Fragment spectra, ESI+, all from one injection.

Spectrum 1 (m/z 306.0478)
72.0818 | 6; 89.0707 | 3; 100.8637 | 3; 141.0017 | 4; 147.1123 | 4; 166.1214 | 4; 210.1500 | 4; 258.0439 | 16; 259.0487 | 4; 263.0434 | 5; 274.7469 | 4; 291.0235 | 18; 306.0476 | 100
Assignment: Precursor loses HNCO to 263.0434. Low-mass fragments fit 89.0707 C3H9N2O+. It comes off at 2.3 min.

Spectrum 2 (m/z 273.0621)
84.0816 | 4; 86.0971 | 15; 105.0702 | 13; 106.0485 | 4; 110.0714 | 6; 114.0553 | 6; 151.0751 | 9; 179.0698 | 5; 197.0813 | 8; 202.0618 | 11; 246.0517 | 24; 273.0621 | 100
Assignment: Tentative composition C12H9N4O4+. A better scan would help confirm this. It comes off at 2.2 min.

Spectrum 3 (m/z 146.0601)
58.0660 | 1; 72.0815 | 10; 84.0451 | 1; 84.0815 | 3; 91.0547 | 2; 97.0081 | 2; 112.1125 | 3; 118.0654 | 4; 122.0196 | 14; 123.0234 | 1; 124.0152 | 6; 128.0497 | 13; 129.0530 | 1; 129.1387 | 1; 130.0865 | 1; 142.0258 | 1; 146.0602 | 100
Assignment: Ion formula C9H8NO+; adduct and structure open. It comes off at 2.3 min.

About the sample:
Species: Rattus norvegicus
Instrument: Q Exactive
Study design: Male Sprague Dawley rats were fed a control diet or a prebiotic diet (galactooligosaccharides and polydextrose) and fecal and plasma metabolomes were profiled by untargeted LC-MS/MS. Some animals were also subjected to sleep deprivation or social defeat stress. Samples were taken over several time points, alongside environmental samples, blanks and standards.
Preparation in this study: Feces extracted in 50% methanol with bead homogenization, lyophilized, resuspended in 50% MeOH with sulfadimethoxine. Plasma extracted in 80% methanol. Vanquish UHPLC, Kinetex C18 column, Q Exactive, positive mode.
Run details: method: C18 reverse phase, positive mode, Q Exactive; sleep: ad libitum; time: time point 3; strain: Sprague Dawley; material: feces; treatment: control diet; latitude and longitude as deposited: 42.06 N, 87.67 W; extract: methanol-water methanol-water (1:1)
Dataset: ONR Primary - Stool and Plasma
Tags: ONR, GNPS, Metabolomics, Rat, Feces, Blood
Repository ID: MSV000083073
